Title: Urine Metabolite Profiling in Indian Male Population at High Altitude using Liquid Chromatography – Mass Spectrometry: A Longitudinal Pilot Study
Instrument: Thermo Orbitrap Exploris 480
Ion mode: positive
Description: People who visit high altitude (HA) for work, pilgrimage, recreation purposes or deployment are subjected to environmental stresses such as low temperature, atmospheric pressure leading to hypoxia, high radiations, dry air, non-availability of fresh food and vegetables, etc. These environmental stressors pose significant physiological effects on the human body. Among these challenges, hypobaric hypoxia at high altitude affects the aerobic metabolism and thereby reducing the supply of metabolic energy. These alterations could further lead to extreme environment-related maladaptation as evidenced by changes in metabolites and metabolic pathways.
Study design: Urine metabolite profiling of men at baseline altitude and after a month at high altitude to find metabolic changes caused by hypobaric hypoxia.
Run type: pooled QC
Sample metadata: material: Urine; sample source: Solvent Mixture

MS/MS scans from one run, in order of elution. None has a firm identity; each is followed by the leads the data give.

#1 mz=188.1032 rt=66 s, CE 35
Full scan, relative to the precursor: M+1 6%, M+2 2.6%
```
60.056  9
67.054  5 <C5H7+ (C2H7N3O3 lost)>
84.081  100 <C5H10N+ (C2H4N2O3 lost)>
85.065  33 <C5H9O+ (C2H5N3O2 lost)>
85.084  5
102.091  4 <C5H12NO+ (C2H2N2O2 lost)>
126.091  6
129.014  4
144.113  25 <C6H14N3O+ (CO2 lost)>
146.081  4 <C6H12NO3+ (CH2N2 lost)>
147.025  6
188.103  51 <precursor>
```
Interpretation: Ion C7H14N3O3+, likely [M+H]+ of C7H13N3O3; structure open. (p = 0.83).
Possible structures for C7H13N3O3 [M+H]+ (probability): 6-(diaminomethylideneamino)-2-oxohexanoic acid, NC(N)=NCCCCC(=O)C(=O)O 0.37; 5-guanidino-3-methyl-2-oxopentanoic acid, CC(CCNC(=N)N)C(=O)C(=O)O 0.10; not listed 0.53

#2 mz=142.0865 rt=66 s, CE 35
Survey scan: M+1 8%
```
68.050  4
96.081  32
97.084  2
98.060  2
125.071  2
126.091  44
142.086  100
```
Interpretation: The ion is C7H12NO2+.

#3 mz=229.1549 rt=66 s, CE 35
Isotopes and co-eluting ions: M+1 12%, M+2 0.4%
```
58.065  1 <C3H8N+ (C8H13NO3 lost)>
60.081  2 <C3H10N+ protonated trimethylamine>
70.065  3 <C4H8N+ pyrrolinium (proline/pyrrolidine immonium)>
124.076  1 <C7H10NO+ (C4H11NO2 lost)>
142.087  7 <C7H12NO2+ (C4H9NO lost)>
170.081  2 <C8H12NO3+ (C3H9N lost)>
229.155  100 <precursor>
```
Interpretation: Likely Tmap, CC(C(=O)N1CCCC1C(=O)[O-])[N+](C)(C)C (C11H21N2O3, [M]+). Likely class: Carboxylic acids and derivatives. (p = 0.70).
Possible structures for C11H20N2O3 [M]+ (probability): Tmap, CC(C(=O)N1CCCC1C(=O)[O-])[N+](C)(C)C 0.70; not listed 0.30

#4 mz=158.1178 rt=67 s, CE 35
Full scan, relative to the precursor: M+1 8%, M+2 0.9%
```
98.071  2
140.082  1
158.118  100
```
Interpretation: Ion formula probably C8H16NO2+. A better scan would help confirm this.

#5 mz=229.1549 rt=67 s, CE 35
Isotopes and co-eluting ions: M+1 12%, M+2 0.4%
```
58.065  13 <C3H8N+ (C8H13NO3 lost)>
60.081  28 <C3H10N+ (C8H11NO3 lost)>
61.084  11
70.065  42 <C4H8N+ (C7H13NO3 lost)>
71.069  12
84.081  8 <C5H10N+ (C6H11NO3 lost)>
88.039  27 <C3H6NO2+ (C8H15NO lost)>
116.071  100 <C5H10NO2+ (C6H11NO lost)>
125.079  12
126.151  6
142.086  59 <C7H12NO2+ (C4H9NO lost)>
143.090  87
159.191  7
168.102  5 <C9H14NO2+ (C2H7NO lost)>
171.077  31 <C7H11N2O3+ (C4H10 lost)>
171.085  16
185.093  12 <C8H13N2O3+ (C3H8 lost)>
188.103  11
196.061  50
213.087  11
```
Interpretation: Tentatively Tmap, CC(C(=O)N1CCCC1C(=O)[O-])[N+](C)(C)C (C11H21N2O3, [M]+). Likely class: Carboxylic acids and derivatives. A better scan would help confirm this. (p = 0.65).
Possible structures for C11H20N2O3 [M]+ (probability): Tmap, CC(C(=O)N1CCCC1C(=O)[O-])[N+](C)(C)C 0.65; not listed 0.35

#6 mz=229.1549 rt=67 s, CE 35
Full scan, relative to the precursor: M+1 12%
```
58.065  1 <C3H8N+ (C8H13NO3 lost)>
60.081  2 <C3H10N+ protonated trimethylamine>
70.065  2 <C4H8N+ pyrrolinium (proline/pyrrolidine immonium)>
124.076  1 <C7H10NO+ (C4H11NO2 lost)>
142.086  8 <C7H12NO2+ (C4H9NO lost)>
170.081  1 <C8H12NO3+ (C3H9N lost)>
229.155  100 <precursor>
```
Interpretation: Likely Tmap, CC(C(=O)N1CCCC1C(=O)[O-])[N+](C)(C)C (C11H21N2O3, [M]+). Likely class: Carboxylic acids and derivatives. (p = 0.71).
Possible structures for C11H20N2O3 [M]+ (probability): Tmap, CC(C(=O)N1CCCC1C(=O)[O-])[N+](C)(C)C 0.71; not listed 0.29

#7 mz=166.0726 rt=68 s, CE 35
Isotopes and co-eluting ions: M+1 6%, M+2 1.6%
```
43.974  1
53.984  1
85.065  2
98.072  1 <C4H8N3+ (C2N2O lost)>
124.051  2 <C5H6N3O+ (CH2N2 lost)>
149.046  4 <C6H5N4O+ (NH3 lost)>
166.073  100 <precursor>
```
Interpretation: Tentatively 9-Methylguanine, Cn1cnc2c(O)nc(N)nc21 (C6H7N5O, [M+H]+). (p = 0.52).
Possible structures for C6H7N5O [M+H]+ (probability): 9-Methylguanine, Cn1cnc2c(O)nc(N)nc21 0.52; 7-MeG, Cn1cnc2nc(N)nc(O)c21 0.17; not listed 0.31

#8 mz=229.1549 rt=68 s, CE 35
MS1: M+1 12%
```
54.011  8
60.081  25 <C3H10N+ (C8H11NO3 lost)>
70.065  34 <C4H8N+ (C7H13NO3 lost)>
71.069  14
72.081  8 <C4H10N+ (C7H11NO3 lost)>
84.989  6
88.039  26 <C3H6NO2+ (C8H15NO lost)>
114.067  8
115.058  7
116.071  85 <C5H10NO2+ (C6H11NO lost)>
124.076  8 <C7H10NO+ (C4H11NO2 lost)>
125.079  9
132.066  16 <C5H10NO3+ (C6H11N lost)>
142.086  60 <C7H12NO2+ (C4H9NO lost)>
143.090  100
144.091  9
154.189  6
167.118  8 <C9H15N2O+ (C2H6O2 lost)>
170.082  9 <C8H12NO3+ (C3H9N lost)>
171.077  19 <C7H11N2O3+ (C4H10 lost)>
171.085  15
185.092  8 <C8H13N2O3+ (C3H8 lost)>
188.103  13
196.060  60
213.088  14
```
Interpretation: The ion is C11H21N2O3+. A better scan would help confirm this. (p = 0.97)

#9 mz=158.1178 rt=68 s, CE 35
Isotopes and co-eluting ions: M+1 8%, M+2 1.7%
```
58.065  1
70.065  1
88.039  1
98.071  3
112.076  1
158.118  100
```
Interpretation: Ion C8H16NO2+, likely [M+H]+ of C8H15NO2; structure open.

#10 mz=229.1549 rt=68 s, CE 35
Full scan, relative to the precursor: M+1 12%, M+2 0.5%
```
58.065  1 <C3H8N+ (C8H13NO3 lost)>
60.081  2 <C3H10N+ protonated trimethylamine>
70.065  2 <C4H8N+ pyrrolinium (proline/pyrrolidine immonium)>
114.055  1 <C5H8NO2+ (C6H13NO lost)>
124.076  1 <C7H10NO+ (C4H11NO2 lost)>
142.086  8 <C7H12NO2+ (C4H9NO lost)>
143.090  1
170.081  1 <C8H12NO3+ (C3H9N lost)>
229.155  100 <precursor>
```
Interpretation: Likely Tmap, CC(C(=O)N1CCCC1C(=O)[O-])[N+](C)(C)C (C11H21N2O3, [M]+). Likely class: Carboxylic acids and derivatives. (p = 0.71).
Possible structures for C11H20N2O3 [M]+ (probability): Tmap, CC(C(=O)N1CCCC1C(=O)[O-])[N+](C)(C)C 0.71; not listed 0.29

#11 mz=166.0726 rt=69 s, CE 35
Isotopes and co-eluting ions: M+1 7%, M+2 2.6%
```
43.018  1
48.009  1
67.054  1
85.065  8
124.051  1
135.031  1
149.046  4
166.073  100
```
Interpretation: Ion C6H8N5O+, likely [M+H]+ of C6H7N5O; structure open.

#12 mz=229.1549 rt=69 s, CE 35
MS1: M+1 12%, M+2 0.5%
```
58.065  11 <C3H8N+ (C8H13NO3 lost)>
59.068  8
60.081  35 <C3H10N+ (C8H11NO3 lost)>
61.084  9
69.935  7
70.065  49 <C4H8N+ (C7H13NO3 lost)>
71.069  20
88.039  26 <C3H6NO2+ (C8H15NO lost)>
114.056  8 <C5H8NO2+ (C6H13NO lost)>
114.066  14
116.071  79 <C5H10NO2+ (C6H11NO lost)>
126.126  7
129.102  8 <C6H13N2O+ (C5H8O2 lost)>
132.066  23 <C5H10NO3+ (C6H11N lost)>
142.086  63 <C7H12NO2+ (C4H9NO lost)>
143.090  100
146.153  8 <C8H20NO+ (C3HNO2 lost)>
171.076  36 <C7H11N2O3+ (C4H10 lost)>
171.085  22
184.108  11
189.134  8
195.943  8
196.061  45
```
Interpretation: The ion is C11H21N2O3+. A better scan would help confirm this. (p = 0.97)

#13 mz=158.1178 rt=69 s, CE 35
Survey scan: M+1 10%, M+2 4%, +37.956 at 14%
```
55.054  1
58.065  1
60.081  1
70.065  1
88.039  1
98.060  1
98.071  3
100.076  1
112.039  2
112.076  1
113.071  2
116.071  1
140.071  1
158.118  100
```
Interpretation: Ion formula probably C8H16NO2+.

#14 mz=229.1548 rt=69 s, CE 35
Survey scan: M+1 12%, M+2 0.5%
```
58.065  1 <C3H8N+ (C8H13NO3 lost)>
60.081  2 <C3H10N+ protonated trimethylamine>
70.065  2 <C4H8N+ pyrrolinium (proline/pyrrolidine immonium)>
114.055  1 <C5H8NO2+ (C6H13NO lost)>
124.076  1 <C7H10NO+ (C4H11NO2 lost)>
142.086  8 <C7H12NO2+ (C4H9NO lost)>
143.090  1
170.081  1 <C8H12NO3+ (C3H9N lost)>
229.155  100 <precursor>
```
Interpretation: Likely Tmap, CC(C(=O)N1CCCC1C(=O)[O-])[N+](C)(C)C (C11H21N2O3, [M]+). Likely class: Carboxylic acids and derivatives. (p = 0.71).
Possible structures for C11H20N2O3 [M]+ (probability): Tmap, CC(C(=O)N1CCCC1C(=O)[O-])[N+](C)(C)C 0.71; not listed 0.29

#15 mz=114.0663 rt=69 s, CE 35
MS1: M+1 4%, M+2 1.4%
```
44.050  13 <C2H6N+ (C2H2N2O lost)>
70.065  1
86.071  7 <C3H8N3+ (CO lost)>
114.066  100 <precursor>
```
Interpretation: Ion C4H8N3O+, likely [M+H]+ of C4H7N3O; structure open. (p = 0.78).
Possible structures for C4H7N3O [M+H]+ (probability): Creatinine, CN1CC(=O)NC1=N 0.31; not listed 0.69

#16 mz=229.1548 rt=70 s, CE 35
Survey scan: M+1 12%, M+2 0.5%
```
58.065  12 <C3H8N+ (C8H13NO3 lost)>
60.081  27 <C3H10N+ (C8H11NO3 lost)>
61.084  10
70.065  44 <C4H8N+ (C7H13NO3 lost)>
71.069  17
88.039  14 <C3H6NO2+ (C8H15NO lost)>
114.055  8 <C5H8NO2+ (C6H13NO lost)>
115.059  7
116.071  64 <C5H10NO2+ (C6H11NO lost)>
125.079  12
130.050  8 <C5H8NO3+ (C6H13N lost)>
132.066  13 <C5H10NO3+ (C6H11N lost)>
142.086  61 <C7H12NO2+ (C4H9NO lost)>
143.090  100
170.082  8 <C8H12NO3+ (C3H9N lost)>
171.077  15 <C7H11N2O3+ (C4H10 lost)>
171.085  13
184.108  10
196.061  26
212.764  7
```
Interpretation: The ion is C11H21N2O3+. A better scan would help confirm this. (p = 0.97)
